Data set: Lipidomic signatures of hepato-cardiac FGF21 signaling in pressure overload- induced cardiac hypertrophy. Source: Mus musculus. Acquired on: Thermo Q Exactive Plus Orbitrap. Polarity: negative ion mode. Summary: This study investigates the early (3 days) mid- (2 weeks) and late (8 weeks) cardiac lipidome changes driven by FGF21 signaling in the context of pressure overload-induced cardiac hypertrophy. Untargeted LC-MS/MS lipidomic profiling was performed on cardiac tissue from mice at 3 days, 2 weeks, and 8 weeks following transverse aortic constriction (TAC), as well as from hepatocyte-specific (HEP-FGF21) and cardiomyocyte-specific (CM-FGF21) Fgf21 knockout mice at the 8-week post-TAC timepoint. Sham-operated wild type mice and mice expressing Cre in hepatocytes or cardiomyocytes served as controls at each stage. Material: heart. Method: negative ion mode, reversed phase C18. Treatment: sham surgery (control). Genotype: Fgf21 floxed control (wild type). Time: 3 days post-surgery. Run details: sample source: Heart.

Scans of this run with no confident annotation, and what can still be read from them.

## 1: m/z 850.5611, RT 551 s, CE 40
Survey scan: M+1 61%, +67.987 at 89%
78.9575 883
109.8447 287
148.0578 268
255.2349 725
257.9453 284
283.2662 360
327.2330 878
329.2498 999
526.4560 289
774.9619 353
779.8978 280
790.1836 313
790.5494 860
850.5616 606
Composition C47H81NO10P-; not identified further. This ion alone may not settle the call.

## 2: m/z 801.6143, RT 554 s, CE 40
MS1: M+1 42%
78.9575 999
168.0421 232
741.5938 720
Composition C44H86N2O8P-; not identified further. Some main peaks are unassigned, so the spectrum may be mixed.

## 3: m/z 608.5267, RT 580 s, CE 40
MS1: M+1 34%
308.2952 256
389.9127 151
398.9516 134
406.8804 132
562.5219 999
Composition C37H70NO5-; not identified further.

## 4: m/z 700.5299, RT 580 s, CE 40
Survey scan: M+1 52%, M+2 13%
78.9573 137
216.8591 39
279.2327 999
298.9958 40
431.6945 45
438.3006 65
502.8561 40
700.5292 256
A weak lead: PE O-34:2, C39H76NO7P, [M-H]-.
Peak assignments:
279.2327 C18H31O2-
700.5292 C39H75NO7P- (precursor)

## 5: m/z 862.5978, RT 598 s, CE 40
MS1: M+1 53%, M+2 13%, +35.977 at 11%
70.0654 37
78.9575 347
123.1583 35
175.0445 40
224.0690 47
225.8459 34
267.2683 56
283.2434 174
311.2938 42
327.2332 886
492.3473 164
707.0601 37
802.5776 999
Composition C49H85NO9P-; not identified further.

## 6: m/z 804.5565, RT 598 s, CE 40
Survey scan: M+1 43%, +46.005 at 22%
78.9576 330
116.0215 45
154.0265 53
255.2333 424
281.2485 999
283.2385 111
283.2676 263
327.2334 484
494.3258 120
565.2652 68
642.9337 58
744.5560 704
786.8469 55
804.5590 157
Likely the lipid PC 38:6 (C46H80NO8P, [M-H]-).
Peak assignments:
154.0265 C3H9NO4P-
255.2333 C16H31O2-
281.2485 C18H33O2-
327.2334 C22H31O2-
804.5590 C46H79NO8P- (precursor)

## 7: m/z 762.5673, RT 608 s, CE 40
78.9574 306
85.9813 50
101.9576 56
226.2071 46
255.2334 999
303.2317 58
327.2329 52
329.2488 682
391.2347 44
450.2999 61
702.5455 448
C41H81NO9P-; most likely C40H80NO7P as [M+HCOO]-. No structure assigned. The spectrum may be mixed.
Peak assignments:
255.2334 C16H31O2-
327.2329 C22H31O2-
329.2488 C22H33O2-
450.2999 C22H45NO6P-
702.5455 C39H77NO7P- (loss of C2H4O2)

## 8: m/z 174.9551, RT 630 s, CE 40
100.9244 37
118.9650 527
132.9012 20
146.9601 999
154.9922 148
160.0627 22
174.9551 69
Reads as inorganic or metal-containing ion.

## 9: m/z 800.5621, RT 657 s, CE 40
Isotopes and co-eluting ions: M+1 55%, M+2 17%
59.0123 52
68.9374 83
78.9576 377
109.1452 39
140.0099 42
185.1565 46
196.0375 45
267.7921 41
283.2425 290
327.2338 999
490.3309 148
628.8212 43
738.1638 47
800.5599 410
[M-H]- of PE O-42:8, C47H80NO7P. A better scan would help confirm this.
Peak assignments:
196.0375 C5H11NO5P-
283.2425 C21H31-
800.5599 C47H79NO7P- (precursor)

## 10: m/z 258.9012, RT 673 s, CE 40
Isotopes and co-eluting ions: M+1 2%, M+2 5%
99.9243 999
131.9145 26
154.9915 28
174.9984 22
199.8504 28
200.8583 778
Reads as inorganic or metal-containing ion.

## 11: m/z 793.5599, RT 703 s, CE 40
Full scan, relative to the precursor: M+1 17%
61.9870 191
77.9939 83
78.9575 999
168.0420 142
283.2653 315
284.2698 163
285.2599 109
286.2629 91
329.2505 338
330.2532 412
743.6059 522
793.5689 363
Composition C45H79NO8P-; not identified further. The selected precursor is its M+1 isotope peak.

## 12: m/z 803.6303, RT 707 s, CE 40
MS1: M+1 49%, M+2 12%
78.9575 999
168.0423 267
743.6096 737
Composition C44H88N2O8P-; not identified further.

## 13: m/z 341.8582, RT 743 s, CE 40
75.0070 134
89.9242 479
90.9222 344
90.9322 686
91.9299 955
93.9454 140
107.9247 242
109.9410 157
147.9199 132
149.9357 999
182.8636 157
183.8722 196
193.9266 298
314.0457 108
Reads as inorganic or metal-containing ion.

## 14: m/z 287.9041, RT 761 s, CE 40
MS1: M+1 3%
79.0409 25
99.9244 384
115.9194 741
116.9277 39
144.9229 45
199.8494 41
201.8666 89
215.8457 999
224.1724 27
Reads as inorganic or metal-containing ion.

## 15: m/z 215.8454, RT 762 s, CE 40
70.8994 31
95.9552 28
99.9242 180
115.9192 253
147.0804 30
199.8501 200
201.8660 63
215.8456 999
Reads as inorganic or metal-containing ion.

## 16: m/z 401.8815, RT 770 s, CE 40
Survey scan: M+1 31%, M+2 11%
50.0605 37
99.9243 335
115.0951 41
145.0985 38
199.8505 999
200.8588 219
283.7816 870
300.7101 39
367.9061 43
Reads as inorganic or metal-containing ion.

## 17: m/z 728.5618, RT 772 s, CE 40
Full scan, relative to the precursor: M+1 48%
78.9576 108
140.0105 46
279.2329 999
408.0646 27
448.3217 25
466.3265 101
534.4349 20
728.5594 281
[M-H]- of PE O-36:2, C41H80NO7P. A better scan would help confirm this.
Peak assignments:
279.2329 C18H31O2-
728.5594 C41H79NO7P- (precursor)

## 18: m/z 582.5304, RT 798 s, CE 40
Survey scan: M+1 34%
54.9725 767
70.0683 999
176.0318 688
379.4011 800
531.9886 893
Tentative composition C35H69N2O4-. The selected precursor is its M+1 isotope peak.

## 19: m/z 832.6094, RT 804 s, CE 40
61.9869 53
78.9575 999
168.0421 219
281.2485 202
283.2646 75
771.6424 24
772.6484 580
Composition C45H87NO10P-; not identified further. A better scan would help confirm this. Some main peaks are unassigned, so the spectrum may be mixed. The spectrum may be mixed.

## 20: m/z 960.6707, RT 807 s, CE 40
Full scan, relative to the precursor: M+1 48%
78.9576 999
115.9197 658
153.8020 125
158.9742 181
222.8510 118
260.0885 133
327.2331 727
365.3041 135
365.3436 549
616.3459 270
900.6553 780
Composition C55H95NO10P-; not identified further.

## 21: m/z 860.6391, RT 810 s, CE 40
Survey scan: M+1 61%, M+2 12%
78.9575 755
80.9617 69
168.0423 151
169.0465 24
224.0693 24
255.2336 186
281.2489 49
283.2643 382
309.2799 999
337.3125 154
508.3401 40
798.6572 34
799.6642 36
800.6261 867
C47H91NO10P-; most likely C46H90NO8P as [M+HCOO]-. No structure assigned.

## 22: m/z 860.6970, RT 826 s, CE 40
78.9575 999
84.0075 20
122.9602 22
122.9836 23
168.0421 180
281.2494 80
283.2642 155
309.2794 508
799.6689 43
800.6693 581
Tentative composition C48H96N2O8P-. The selected precursor is its M+1 isotope peak. The spectrum may be mixed.

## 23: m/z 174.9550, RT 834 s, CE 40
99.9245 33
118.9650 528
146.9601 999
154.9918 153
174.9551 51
Reads as inorganic or metal-containing ion. A better scan would help confirm this.

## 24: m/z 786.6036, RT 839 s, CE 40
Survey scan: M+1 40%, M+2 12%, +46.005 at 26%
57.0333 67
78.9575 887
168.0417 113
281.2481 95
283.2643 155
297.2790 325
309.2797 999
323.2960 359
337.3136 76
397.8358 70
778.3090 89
C44H85NO8P-; most likely C44H86NO8P as [M-H]-. No structure assigned.
Peak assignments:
168.0417 C8H8O4-•
281.2481 C18H33O2-
283.2643 C18H35O2-
297.2790 C19H37O2-
309.2797 C20H37O2-
323.2960 C21H39O2-

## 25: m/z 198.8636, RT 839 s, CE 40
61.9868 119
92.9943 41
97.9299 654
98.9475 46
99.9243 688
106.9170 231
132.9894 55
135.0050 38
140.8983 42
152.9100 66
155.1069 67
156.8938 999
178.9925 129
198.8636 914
Reads as inorganic or metal-containing ion.

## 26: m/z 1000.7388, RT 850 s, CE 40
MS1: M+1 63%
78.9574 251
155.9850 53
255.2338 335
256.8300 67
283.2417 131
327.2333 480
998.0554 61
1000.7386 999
[M-H]- of C59H104NO9P; a weak lead is CCC=CCC=CCC=CCC=CCC=CCC=CCCC(=O)OC(COC(=O)CCCCCCCCCCCCCCC)COP(=O)(O)OCCNC(=O)CCCCCCCCCCCCCCC or something close to it.
Chance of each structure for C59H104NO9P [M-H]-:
CCC=CCC=CCC=CCC=CCC=CCC=CCCC(=O)OC(COC(=O)CCCCCCCCCCCCCCC)COP(=O)(O)OCCNC(=O)CCCCCCCCCCCCCCC 0.55
CCC=CCC=CCC=CCC=CCC=CCC=CCCC(=O)OCC(COP(=O)(O)OCCNC(=O)CCCCCCCCCCCCCCC)OC(=O)CCCCCCCCCCCCCCC 0.17
other 0.28
Peak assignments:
155.9850 C5H3NO3P-
255.2338 C16H31O2-
327.2333 C22H31O2-
1000.7386 C59H103NO9P- (precursor)

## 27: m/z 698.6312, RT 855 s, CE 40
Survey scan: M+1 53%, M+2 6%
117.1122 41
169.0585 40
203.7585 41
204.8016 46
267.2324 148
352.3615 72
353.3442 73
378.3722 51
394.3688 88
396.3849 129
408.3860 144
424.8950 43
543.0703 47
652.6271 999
Composition C42H84NO6-; not identified further.

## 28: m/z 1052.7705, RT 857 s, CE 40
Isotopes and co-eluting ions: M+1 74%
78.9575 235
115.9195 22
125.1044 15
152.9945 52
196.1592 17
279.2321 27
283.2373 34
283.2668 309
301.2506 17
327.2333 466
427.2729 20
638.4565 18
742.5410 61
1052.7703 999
C63H107NO9P-; most likely C63H108NO9P as [M-H]-. No structure assigned.

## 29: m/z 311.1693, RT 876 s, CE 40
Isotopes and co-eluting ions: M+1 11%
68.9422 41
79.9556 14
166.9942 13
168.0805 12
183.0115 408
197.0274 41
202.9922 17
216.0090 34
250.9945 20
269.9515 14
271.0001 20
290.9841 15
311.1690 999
Tentative composition C17H27O3S-. The call may need more than this one scan.
Chance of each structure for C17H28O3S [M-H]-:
C11-LAS, CCCCCCC(CCCC)c1ccc(S(=O)(=O)O)cc1 0.05
4-undecan-3-ylbenzenesulfonic acid, CCCCCCCCC(CC)c1ccc(S(=O)(=O)O)cc1 0.04
4-undecan-2-ylbenzenesulfonic acid, CCCCCCCCCC(C)c1ccc(S(=O)(=O)O)cc1 0.03
other 0.88
Peak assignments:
183.0115 C8H7O3S-
197.0274 C9H9O3S-
311.1690 C17H27O3S- (precursor)
